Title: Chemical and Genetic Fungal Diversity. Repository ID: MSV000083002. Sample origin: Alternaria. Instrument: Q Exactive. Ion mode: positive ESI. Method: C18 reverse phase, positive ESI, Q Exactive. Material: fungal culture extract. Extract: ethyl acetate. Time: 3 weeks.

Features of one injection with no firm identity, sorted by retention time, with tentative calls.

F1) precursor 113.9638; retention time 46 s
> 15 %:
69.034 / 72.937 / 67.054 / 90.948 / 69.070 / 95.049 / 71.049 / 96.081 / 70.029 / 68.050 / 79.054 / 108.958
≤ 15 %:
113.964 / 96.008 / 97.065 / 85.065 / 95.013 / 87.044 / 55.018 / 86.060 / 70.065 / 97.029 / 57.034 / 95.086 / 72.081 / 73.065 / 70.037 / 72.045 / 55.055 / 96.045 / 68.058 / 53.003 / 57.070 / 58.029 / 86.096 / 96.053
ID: No confident formula. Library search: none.

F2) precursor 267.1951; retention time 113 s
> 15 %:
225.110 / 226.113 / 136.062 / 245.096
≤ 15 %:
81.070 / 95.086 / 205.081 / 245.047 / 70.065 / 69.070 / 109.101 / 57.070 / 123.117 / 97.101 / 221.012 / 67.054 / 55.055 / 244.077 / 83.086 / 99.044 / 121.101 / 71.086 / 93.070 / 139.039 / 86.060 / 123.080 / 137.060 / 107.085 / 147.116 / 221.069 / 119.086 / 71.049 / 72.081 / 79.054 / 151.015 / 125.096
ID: Best ion formula, uncertain: C16H27O3+. A better scan would help confirm this. Much of the strong signal is not assigned to this ion.

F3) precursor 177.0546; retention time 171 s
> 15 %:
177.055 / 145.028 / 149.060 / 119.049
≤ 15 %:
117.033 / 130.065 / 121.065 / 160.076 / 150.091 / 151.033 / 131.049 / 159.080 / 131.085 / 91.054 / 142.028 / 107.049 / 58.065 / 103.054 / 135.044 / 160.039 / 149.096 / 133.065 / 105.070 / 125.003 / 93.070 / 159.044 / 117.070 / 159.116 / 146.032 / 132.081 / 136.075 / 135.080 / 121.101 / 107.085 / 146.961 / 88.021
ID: C10H9O3+; most likely C10H8O3 as [M+H]+. No structure assigned.
Assigned peaks: 177.055 C10H9O3+ precursor; 159.044 C10H7O2+; 149.060 C9H9O2+; 145.028 C9H5O2+; 135.044 C8H7O2+; 133.065 C9H9O+; 131.049 C9H7O+; 121.065 C8H9O+; 119.049 C8H7O+; 117.033 C8H5O+; 107.049 C7H7O+; 105.070 C8H9+; 103.054 C8H7+; 93.070 C7H9+; 91.054 C7H7+

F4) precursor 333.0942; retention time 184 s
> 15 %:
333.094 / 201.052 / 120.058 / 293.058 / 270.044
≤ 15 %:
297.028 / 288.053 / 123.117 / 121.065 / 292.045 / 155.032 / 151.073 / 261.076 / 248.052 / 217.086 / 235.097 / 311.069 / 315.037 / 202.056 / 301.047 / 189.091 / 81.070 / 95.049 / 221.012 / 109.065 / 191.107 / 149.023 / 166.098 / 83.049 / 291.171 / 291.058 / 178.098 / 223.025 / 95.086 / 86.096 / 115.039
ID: C15H18NaO7+; most likely C15H18O7 as [M+Na]+. No structure assigned.
Assigned peaks: 333.094 C15H18NaO7+ precursor; 261.076 C14H13O5+; 235.097 C13H15O4+; 217.086 C13H13O3+; 201.052 C10H10NaO3+; 189.091 C12H13O2+; 155.032 C5H8NaO4+; 151.073 C7H12NaO2+; 123.117 C9H15+; 121.065 C8H9O+; 120.058 C8H8O+•; 95.049 C6H7O+; 81.070 C6H9+

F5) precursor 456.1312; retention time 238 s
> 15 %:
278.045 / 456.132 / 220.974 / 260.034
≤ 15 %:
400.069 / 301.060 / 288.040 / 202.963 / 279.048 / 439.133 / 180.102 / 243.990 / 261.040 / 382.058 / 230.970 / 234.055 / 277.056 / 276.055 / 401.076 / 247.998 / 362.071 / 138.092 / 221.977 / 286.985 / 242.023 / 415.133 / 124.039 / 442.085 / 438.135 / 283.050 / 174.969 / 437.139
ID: Losses from the precursor: C4H8 to 400.069. No confident formula. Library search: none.

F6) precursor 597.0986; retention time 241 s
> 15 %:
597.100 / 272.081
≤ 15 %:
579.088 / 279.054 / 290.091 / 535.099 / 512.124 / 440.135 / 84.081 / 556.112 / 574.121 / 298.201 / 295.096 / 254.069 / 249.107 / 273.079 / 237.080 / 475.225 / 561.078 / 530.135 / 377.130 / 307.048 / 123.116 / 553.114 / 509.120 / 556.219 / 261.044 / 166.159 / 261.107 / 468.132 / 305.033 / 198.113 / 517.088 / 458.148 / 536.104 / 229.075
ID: Losses from the precursor: H2O to 579.088. Fragments with one fitting formula: 166.159 C11H20N+, 123.116 C9H15+, 84.081 C5H10N+. Commonly read as 84.081 (lysine or pipecolate immonium), though other structures fit. No confident formula. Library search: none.

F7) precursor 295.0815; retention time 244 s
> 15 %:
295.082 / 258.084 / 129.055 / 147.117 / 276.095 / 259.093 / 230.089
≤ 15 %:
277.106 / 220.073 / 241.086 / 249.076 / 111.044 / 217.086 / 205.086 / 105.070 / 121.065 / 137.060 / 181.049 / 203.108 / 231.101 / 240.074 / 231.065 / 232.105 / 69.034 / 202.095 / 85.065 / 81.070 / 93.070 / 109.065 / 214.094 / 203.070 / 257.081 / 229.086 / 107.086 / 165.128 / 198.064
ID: The ion is C14H15O7+. A better scan would help confirm this.

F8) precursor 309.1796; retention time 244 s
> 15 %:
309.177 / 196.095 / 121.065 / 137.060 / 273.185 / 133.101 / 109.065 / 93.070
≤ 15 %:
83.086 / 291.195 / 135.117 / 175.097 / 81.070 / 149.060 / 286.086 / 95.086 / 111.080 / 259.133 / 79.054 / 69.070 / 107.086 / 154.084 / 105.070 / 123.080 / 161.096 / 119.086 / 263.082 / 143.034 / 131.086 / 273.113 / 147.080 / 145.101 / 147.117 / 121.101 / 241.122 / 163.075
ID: Fragments with one fitting formula: 147.117 C11H15+, 145.101 C11H13+, 143.034 C6H7O4+, 137.060 C8H9O2+, 135.117 C10H15+, 133.101 C10H13+, 131.086 C10H11+, 123.080 C8H11O+, 121.101 C9H13+, 121.065 C8H9O+, 119.086 C9H11+, 111.080 C7H11O+, 109.065 C7H9O+, 107.086 C8H11+, 105.070 C8H9+, 95.086 C7H11+, 93.070 C7H9+, 83.086 C6H11+, 81.070 C6H9+, 79.054 C6H7+, 69.070 C5H9+. No confident formula. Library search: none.

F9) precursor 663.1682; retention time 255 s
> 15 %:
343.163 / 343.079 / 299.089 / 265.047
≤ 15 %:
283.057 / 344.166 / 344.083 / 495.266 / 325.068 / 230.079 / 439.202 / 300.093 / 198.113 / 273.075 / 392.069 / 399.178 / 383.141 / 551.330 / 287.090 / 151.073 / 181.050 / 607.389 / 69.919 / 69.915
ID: The ion is C32H32NaO14+.
Assigned peaks: 343.079 C16H16NaO7+; 325.068 C16H14NaO6+; 299.089 C15H16NaO5+; 283.057 C14H12NaO5+; 265.047 C14H10NaO4+

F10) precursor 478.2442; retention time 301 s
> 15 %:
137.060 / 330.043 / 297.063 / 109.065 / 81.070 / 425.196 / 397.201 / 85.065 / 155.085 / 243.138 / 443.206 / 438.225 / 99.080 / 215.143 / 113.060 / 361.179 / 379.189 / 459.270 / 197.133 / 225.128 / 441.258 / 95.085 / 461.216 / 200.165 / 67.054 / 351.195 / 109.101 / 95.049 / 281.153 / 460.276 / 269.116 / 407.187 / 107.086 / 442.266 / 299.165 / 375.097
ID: C25H36NO8+; most likely C25H32O8 as [M+NH4]+. No structure assigned.
Assigned peaks: 461.216 C25H33O8+; 443.206 C25H31O7+; 438.225 C23H34O8+•; 425.196 C25H29O6+; 407.187 C25H27O5+; 397.201 C24H29O5+; 361.179 C24H25O3+; 351.195 C23H27O3+; 299.165 C19H23O3+; 281.153 C19H21O2+; 243.138 C16H19O2+; 225.128 C16H17O+; 215.143 C15H19O+; 200.165 C11H22NO2+; 197.133 C15H17+; 155.085 C12H11+; 137.060 C8H9O2+; 113.060 C6H9O2+; 109.101 C8H13+; 109.065 C7H9O+; 107.086 C8H11+; 99.080 C6H11O+; 95.085 C7H11+; 95.049 C6H7O+; 85.065 C5H9O+; 81.070 C6H9+; 67.054 C5H7+

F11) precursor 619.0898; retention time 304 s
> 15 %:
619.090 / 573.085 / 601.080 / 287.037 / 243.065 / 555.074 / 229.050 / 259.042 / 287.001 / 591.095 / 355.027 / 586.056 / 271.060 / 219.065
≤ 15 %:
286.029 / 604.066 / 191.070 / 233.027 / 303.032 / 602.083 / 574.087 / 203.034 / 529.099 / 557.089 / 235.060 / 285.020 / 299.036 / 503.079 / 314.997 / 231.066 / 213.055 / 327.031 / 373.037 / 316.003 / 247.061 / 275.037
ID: Losses from the precursor: H2O to 601.080, CO to 591.095, CH2O2 to 573.085, CH2O2 + H2O to 555.074. Ranked ion formulas (unconfirmed): C25H24NaO17+, score 0.58. If right, neutral C25H24O17, [M+Na]+. Assuming C25H24NaO17+: fragment formulas: 601.080 C25H22NaO16+, 591.095 C24H24NaO16+, 573.085 C24H22NaO15+, 557.089 C24H22NaO14+, 555.074 C24H20NaO14+, 503.079 C21H20NaO13+, 373.037 C12H14NaO12+, 355.027 C12H12NaO11+, 327.031 C11H12NaO10+, 314.997 C9H8NaO11+, 303.032 C9H12NaO10+, 287.037 C9H12NaO9+, 287.001 C8H8NaO10+, 275.037 C8H12NaO9+, 271.060 C15H11O5+, 259.042 C8H12NaO8+, 243.065 C14H11O4+, 235.060 C12H11O5+, 233.027 C6H10NaO8+, 231.066 C13H11O4+, 229.050 C13H9O4+, 219.065 C12H11O4+, 213.055 C13H9O3+, 203.034 C11H7O4+, 191.070 C11H11O3+. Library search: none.

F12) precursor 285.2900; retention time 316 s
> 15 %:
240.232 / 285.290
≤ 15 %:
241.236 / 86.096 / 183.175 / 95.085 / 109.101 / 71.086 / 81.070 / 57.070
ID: [M+H]+ of C17H36N2O; probably N-[3-(Dimethylamino)propyl]dodecanamide, CCCCCCCCCCCC(=O)NCCCN(C)C or a near isomer.
Assigned peaks: 285.290 C17H37N2O+ precursor; 240.232 C15H30NO+
Candidates for C17H36N2O [M+H]+, with the chance of each: 0.90 N-[3-(Dimethylamino)propyl]dodecanamide, CCCCCCCCCCCC(=O)NCCCN(C)C; 0.10 none of these

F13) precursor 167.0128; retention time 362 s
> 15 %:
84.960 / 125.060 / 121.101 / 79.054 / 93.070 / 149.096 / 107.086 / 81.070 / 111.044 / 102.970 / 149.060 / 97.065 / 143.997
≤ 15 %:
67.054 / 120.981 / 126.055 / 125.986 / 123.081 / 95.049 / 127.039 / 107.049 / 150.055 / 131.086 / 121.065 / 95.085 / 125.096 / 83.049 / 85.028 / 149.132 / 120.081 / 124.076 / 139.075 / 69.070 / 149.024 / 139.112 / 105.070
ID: Best ion formula, uncertain: C11H3O2+. Possibly formed in the source. Much of the strong signal is not assigned to this ion.

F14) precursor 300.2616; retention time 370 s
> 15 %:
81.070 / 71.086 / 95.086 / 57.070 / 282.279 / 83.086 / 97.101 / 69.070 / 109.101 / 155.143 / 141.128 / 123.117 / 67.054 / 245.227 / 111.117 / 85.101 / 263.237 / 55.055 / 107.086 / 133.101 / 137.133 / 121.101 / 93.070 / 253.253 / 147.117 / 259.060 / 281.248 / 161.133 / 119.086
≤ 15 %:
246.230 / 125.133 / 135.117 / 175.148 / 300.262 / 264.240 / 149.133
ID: Best ion formula, uncertain: C18H35O3+. What was isolated is the M+1 isotope of that ion.

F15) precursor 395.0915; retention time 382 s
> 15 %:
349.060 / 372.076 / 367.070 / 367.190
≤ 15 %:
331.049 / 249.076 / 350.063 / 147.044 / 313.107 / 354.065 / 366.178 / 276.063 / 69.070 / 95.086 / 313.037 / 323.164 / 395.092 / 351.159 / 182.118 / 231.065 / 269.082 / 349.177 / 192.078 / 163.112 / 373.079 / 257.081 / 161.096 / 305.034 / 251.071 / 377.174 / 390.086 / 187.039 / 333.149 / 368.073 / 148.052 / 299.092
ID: Fragments with one fitting formula: 95.086 C7H11+, 69.070 C5H9+. No confident formula. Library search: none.

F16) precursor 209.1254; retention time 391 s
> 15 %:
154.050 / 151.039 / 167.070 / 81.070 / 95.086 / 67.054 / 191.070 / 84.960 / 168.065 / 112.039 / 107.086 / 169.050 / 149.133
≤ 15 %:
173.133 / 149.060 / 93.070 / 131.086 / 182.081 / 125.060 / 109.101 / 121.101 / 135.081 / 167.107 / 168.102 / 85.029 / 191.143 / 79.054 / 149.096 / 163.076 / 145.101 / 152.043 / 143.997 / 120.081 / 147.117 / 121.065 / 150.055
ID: Fragments with one fitting formula: 149.133 C11H17+, 147.117 C11H15+, 109.101 C8H13+, 95.086 C7H11+, 85.029 C4H5O2+, 81.070 C6H9+, 67.054 C5H7+. No confident formula. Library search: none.
